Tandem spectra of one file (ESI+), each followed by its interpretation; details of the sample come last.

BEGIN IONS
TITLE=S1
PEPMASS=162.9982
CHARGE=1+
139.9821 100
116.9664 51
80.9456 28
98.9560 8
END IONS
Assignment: Reads as inorganic or metal-containing ion. Observed at 1.4 min.

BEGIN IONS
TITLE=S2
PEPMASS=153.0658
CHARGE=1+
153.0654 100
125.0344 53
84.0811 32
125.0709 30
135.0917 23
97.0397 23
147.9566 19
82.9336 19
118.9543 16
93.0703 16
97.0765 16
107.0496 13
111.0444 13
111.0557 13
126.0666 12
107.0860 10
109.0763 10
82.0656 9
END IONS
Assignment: Losses from the precursor: CO to 125.0709, C2H4 to 125.0344, C2H2O to 111.0557, CO2 to 109.0763. Fragment formulas: 125.0709 C6H9N2O+, 125.0344 C5H5N2O2+, 97.0397 C4H5N2O+. [M+H]+ of C7H8N2O2; best candidate, uncertain: ethyl pyrazine-2-carboxylate, CCOC(=O)c1cnccn1. Observed at 1.4 min.

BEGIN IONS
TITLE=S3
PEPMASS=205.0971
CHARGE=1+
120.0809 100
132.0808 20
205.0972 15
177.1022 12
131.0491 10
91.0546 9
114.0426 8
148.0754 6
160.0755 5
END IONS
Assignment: Losses from the precursor: CO to 177.1022. Peaks explained: 132.0808 C9H10N+, 120.0809 C8H10N+. [M+H]+ of C11H12N2O2; a weak lead is O=C1CNC(=O)C(Cc2ccccc2)N1 or something close to it. Observed at 1.4 min.
Possible structures for C11H12N2O2 [M+H]+ (probability): O=C1CNC(=O)C(Cc2ccccc2)N1 0.58; not listed 0.42

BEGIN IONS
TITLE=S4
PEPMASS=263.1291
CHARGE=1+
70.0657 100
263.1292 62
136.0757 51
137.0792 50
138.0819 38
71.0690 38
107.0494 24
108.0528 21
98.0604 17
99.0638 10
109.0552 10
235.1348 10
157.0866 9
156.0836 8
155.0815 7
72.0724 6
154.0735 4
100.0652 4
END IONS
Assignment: Losses from the precursor: CO to 235.1348. Fragments with one fitting formula: 157.0866 C8H13O3+, 107.0494 C7H7O+, 98.0604 C5H8NO+, 70.0657 C4H8N+. Observed at 1.5 min.

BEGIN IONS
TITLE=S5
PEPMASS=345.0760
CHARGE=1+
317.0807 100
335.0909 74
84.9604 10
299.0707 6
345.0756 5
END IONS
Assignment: Losses from the precursor: CO to 317.0807. Peaks explained: 317.0807 C20H13O4+, 299.0707 C20H11O3+. Ion formula probably C21H13O5+. Observed at 1.5 min.

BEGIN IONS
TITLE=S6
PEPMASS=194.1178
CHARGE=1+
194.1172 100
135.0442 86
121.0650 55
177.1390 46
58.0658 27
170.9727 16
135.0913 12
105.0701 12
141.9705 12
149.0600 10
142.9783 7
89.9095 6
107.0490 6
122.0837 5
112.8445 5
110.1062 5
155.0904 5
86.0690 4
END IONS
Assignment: Losses from the precursor: C2H7N to 149.0600, C3H9N to 135.0442. C11H16NO2+; most likely C11H15NO2 as [M+H]+. No structure assigned. A better scan would help confirm this. Observed at 1.5 min.

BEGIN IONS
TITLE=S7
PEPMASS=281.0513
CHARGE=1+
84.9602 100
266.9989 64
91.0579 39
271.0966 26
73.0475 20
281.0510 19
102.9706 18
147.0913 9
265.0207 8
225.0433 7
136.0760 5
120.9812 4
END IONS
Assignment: Reads as siloxane background ion. Observed at 1.6 min.

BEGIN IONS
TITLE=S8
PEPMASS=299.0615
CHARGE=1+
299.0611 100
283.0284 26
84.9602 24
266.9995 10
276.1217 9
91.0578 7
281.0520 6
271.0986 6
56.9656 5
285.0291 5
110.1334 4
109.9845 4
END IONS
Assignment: Reads as metal adduct ion. A better scan would help confirm this. Observed at 1.6 min.

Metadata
Sample origin: Escherichia coli
Acquired on: Q Exactive HF
Preparation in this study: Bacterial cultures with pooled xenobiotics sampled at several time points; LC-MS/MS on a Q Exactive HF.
Treatment: control (no xenobiotics)
Method: Q Exactive HF
Time: time point 9
Project: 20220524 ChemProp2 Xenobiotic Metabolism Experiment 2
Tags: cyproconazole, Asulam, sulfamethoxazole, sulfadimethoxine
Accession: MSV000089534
